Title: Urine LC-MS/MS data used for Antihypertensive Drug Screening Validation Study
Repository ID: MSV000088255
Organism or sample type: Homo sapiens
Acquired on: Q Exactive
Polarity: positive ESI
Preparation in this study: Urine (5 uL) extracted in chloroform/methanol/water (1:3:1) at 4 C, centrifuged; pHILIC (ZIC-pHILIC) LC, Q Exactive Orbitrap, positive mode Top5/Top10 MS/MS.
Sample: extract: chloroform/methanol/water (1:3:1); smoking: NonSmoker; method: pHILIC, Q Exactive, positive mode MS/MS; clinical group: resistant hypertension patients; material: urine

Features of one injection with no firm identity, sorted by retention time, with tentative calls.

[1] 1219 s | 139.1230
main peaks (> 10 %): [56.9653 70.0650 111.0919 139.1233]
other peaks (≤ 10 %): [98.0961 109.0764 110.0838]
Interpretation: Small ions: 111.0919 C6H11N2+, 109.0764 C6H9N2+, 98.0961 C6H12N+, 70.0650 C4H8N+. Commonly read as 70.0650 (proline immonium), though other structures fit.

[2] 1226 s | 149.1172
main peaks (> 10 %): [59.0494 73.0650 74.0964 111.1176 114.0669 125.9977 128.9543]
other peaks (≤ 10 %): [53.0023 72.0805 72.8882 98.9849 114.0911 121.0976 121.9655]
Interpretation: Small ions: 121.0976 C4H13N2O2+, 74.0964 C4H12N+, 73.0650 C4H9O+, 72.0805 C4H10N+, 59.0494 C3H7O+.

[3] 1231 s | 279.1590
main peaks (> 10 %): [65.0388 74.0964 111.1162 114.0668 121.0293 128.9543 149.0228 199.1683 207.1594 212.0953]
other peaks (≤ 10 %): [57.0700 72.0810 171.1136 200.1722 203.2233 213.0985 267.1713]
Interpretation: Small ions: 74.0964 C4H12N+, 65.0388 C5H5+, 57.0700 C4H9+.

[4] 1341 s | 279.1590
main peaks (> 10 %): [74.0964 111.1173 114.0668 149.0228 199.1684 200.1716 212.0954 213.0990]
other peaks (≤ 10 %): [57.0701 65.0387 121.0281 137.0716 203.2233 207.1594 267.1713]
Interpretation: Small ions: 121.0281 C7H5O2+, 111.1173 C8H15+, 74.0964 C4H12N+, 65.0387 C5H5+, 57.0701 C4H9+.

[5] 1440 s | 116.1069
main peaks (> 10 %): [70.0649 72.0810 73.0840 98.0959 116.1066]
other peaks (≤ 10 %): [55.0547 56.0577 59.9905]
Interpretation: Small ions: 72.0810 C4H10N+, 70.0649 C4H8N+, 55.0547 C4H7+.
